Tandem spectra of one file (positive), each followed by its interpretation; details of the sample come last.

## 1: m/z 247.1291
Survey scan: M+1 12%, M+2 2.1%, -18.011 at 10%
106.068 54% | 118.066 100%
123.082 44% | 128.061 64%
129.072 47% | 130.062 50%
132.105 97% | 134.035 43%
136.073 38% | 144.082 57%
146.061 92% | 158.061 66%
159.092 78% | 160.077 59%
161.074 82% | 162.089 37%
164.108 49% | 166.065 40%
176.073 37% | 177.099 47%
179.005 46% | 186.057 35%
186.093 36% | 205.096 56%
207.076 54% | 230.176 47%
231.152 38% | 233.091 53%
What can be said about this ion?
Tentative composition C10H19N2O5+. A better scan would help confirm this. It comes off at 2.0 min. CE 15.

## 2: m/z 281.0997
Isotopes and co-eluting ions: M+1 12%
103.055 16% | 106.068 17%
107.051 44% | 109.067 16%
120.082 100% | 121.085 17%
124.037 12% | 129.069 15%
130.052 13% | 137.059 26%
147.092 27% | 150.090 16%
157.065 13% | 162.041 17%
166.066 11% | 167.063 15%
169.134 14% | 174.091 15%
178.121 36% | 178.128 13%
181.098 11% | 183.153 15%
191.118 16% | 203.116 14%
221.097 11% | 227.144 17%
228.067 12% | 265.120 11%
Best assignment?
C10H13N6O4+; most likely C10H12N6O4 as [M+H]+. No structure assigned. A better scan would help confirm this. It comes off at 2.0 min. CE 15.
Ranked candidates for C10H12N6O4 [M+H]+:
3-hydroxy-2-(7H-purin-6-ylcarbamoylamino)butanoic acid, CC(O)C(NC(=O)Nc1ncnc2nc[nH]c12)C(=O)O, p=0.15
other, p=0.85

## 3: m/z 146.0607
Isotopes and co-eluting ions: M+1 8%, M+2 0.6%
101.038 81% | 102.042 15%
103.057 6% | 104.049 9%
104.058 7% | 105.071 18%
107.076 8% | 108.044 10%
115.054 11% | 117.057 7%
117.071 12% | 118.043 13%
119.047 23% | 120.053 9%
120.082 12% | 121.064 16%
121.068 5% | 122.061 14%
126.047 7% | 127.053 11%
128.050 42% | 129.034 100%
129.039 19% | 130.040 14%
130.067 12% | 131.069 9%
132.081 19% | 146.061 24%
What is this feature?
Precursor loses NH3 to 129.034, H2O to 128.050, CH3NO to 101.038. Composition C9H8NO+; not identified further. A better scan would help confirm this. It comes off at 2.1 min. CE 15.

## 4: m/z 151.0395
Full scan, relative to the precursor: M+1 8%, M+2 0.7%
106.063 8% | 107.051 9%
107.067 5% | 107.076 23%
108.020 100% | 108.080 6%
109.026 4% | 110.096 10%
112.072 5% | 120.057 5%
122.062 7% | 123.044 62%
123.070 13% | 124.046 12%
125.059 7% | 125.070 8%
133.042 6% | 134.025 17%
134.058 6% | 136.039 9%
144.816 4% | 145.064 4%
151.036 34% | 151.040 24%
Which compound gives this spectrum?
Precursor loses CO to 123.044. Tentative composition C8H7O3+. It comes off at 2.1 min. CE 15.

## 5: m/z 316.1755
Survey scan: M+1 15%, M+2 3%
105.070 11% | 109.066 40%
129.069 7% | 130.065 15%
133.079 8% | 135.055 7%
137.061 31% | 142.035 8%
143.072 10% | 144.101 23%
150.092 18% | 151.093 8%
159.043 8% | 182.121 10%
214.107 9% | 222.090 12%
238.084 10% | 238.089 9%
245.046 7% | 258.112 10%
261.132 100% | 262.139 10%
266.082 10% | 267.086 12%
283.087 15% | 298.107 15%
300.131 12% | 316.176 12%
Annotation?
Tentative composition C15H26NO6+. A better scan would help confirm this. It comes off at 2.1 min. CE 15.

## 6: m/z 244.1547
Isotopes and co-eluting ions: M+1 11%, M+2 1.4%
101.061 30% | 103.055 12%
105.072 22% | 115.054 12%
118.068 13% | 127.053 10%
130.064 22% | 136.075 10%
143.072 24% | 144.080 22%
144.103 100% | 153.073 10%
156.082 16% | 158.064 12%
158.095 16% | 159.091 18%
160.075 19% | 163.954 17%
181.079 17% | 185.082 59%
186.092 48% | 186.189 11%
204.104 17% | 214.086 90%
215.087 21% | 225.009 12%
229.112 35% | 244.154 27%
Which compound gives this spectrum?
Precursor loses C3H9N to 185.082. Fragment formulas: 185.082 C9H13O4+, 144.103 C7H14NO2+, 143.072 C7H11O3+, 101.061 C5H9O2+. Tentative composition C12H22NO4+. It comes off at 2.1 min. CE 15.

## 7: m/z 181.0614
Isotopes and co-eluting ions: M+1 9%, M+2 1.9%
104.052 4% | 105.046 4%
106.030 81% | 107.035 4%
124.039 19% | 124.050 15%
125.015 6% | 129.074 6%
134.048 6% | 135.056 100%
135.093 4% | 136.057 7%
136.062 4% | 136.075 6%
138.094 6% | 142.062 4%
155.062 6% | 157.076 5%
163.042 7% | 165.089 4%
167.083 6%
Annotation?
Precursor loses CH2O2 to 135.056, C2H5NO2 to 106.030. Tentative composition C8H9N2O3+. It comes off at 2.2 min. CE 15.
Ranked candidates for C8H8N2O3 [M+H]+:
Nicotinuric acid, O=C(O)CNC(=O)c1cccnc1, p=0.14
other, p=0.86

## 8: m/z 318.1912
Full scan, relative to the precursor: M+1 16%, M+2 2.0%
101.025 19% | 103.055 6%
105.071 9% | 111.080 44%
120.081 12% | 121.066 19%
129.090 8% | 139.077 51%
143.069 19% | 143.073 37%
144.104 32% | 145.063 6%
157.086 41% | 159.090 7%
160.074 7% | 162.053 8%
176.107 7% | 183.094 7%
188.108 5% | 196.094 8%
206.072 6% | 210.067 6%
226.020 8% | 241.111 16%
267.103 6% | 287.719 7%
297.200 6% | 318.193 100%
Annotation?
Likely the lipid CAR 8:1;O2 (C15H27NO6, [M+H]+). A better scan would help confirm this. It comes off at 2.2 min. CE 15.

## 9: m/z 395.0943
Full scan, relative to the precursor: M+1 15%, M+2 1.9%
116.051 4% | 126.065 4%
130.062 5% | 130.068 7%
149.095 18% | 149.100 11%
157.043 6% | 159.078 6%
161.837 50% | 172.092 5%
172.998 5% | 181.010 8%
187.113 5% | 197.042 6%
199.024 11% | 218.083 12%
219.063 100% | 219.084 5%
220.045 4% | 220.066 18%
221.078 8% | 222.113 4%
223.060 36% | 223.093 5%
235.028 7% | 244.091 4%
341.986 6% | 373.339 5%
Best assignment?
Precursor loses C6H8O6 to 219.063. Fragment formulas: 221.078 C10H14NaO4+, 219.063 C10H12NaO4+, 199.024 C8H7O6+, 149.095 C8H14NaO+. Tentative composition C16H20NaO10+. Class: Organooxygen compounds. It comes off at 2.3 min. CE 15.

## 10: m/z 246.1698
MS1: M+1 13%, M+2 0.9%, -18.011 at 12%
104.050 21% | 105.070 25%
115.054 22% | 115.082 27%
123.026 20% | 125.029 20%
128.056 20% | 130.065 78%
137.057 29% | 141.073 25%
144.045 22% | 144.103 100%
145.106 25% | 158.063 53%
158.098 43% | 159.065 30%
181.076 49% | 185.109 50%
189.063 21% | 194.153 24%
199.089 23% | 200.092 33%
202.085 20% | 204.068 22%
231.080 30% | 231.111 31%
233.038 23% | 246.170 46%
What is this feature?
Tentative composition C12H24NO4+. Much of the strong signal is not assigned to this ion. It comes off at 2.3 min. CE 15.

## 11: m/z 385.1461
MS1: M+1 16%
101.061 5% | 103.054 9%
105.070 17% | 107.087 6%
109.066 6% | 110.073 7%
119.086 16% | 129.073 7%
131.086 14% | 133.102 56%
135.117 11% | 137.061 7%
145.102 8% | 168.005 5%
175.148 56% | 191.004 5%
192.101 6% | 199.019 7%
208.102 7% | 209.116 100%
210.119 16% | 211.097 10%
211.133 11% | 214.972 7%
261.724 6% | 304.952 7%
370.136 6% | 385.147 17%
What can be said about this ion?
Precursor loses C6H8O6 to 209.116. Fragment formulas: 175.148 C13H19+, 133.102 C10H13+. Tentative composition C16H26NaO9+. It comes off at 2.3 min. CE 15.

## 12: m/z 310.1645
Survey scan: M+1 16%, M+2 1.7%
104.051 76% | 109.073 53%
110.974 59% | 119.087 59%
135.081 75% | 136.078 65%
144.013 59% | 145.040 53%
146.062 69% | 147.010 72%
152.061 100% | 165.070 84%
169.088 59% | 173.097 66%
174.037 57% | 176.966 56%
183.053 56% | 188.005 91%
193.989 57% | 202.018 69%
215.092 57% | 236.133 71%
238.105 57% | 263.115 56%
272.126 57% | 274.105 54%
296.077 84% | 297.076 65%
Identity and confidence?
Composition C16H24NO5+; not identified further. A better scan would help confirm this. Much of the strong signal is not assigned to this ion. It comes off at 2.3 min. CE 15.

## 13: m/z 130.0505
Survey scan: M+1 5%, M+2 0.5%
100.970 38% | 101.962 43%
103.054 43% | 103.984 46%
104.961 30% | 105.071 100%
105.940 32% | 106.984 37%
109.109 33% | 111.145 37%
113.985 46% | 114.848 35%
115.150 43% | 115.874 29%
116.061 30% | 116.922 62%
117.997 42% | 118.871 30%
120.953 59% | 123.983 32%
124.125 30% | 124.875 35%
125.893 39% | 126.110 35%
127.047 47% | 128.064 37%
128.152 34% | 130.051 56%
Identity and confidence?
Tentative composition C5H8NO3+. Possibly formed in the source. Much of the strong signal is not assigned to this ion. It comes off at 2.3 min. CE 15.

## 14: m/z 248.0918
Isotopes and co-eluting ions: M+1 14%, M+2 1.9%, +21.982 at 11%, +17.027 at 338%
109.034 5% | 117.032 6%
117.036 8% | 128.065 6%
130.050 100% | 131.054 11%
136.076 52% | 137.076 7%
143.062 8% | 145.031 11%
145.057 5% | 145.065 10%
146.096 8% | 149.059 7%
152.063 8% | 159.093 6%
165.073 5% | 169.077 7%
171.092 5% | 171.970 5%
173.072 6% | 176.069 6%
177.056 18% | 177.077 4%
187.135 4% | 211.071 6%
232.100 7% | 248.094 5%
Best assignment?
Tentative composition C13H14NO4+. It comes off at 2.4 min. CE 15.

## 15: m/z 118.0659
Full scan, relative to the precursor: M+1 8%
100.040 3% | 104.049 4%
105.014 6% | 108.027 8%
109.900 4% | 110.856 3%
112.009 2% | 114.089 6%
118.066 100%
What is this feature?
Tentative composition C8H8N+. A better scan would help confirm this. It comes off at 2.4 min. CE 15.

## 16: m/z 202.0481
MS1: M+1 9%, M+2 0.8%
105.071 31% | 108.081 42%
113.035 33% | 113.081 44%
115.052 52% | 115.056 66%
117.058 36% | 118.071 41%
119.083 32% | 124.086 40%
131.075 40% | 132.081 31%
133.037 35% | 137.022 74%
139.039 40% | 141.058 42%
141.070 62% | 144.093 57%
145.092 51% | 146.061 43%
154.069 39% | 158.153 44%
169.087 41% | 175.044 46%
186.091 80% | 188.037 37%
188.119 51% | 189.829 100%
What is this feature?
Tentative composition C9H9NNaO3+. Another ion of the same compound would help confirm this. Much of the strong signal is not assigned to this ion. It comes off at 2.4 min. CE 15.

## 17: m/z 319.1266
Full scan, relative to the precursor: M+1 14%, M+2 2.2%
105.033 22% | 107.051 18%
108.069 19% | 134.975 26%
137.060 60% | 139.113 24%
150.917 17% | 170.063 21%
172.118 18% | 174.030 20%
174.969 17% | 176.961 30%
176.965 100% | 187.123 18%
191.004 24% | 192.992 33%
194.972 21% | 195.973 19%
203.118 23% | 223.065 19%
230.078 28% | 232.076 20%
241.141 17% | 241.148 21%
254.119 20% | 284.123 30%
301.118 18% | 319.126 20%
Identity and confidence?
Precursor loses H2O to 301.118. Composition C14H20N2NaO5+; not identified further. A better scan would help confirm this. It comes off at 2.4 min. CE 15.

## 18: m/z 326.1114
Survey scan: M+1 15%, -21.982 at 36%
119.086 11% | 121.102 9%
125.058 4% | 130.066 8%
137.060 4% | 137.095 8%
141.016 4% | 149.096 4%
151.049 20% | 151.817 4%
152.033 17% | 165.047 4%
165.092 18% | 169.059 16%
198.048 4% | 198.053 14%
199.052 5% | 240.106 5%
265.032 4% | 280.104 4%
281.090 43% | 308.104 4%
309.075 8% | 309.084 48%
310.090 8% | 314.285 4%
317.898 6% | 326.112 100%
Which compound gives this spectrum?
Precursor loses NH3 to 309.084, CH3NO to 281.090. [M+Na]+ of C15H17N3O4, probably indol-3-ylacetylglutamine, NC(=O)CCC(NC(=O)Cc1c[nH]c2ccccc12)C(=O)O. Class: Carboxylic acids and derivatives. A better scan would help confirm this. It comes off at 2.5 min. CE 15.
Ranked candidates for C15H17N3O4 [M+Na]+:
indol-3-ylacetylglutamine, NC(=O)CCC(NC(=O)Cc1c[nH]c2ccccc12)C(=O)O, p=0.70
NC(=O)CCC(NC(=O)Cc1cc2ccccc2[nH]1)C(=O)O, p=0.03
other, p=0.27

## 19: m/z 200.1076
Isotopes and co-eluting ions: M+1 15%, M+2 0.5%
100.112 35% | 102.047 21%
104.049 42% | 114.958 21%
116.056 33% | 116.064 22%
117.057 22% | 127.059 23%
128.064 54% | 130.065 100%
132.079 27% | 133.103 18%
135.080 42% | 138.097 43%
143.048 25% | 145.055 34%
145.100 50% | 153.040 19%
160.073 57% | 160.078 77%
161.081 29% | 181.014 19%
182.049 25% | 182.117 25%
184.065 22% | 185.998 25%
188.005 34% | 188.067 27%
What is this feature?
Tentative composition C13H14NO+. A better scan would help confirm this. Much of the strong signal is not assigned to this ion. It comes off at 2.5 min. CE 15.

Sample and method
MS platform: Waters SYNAPT G2-S
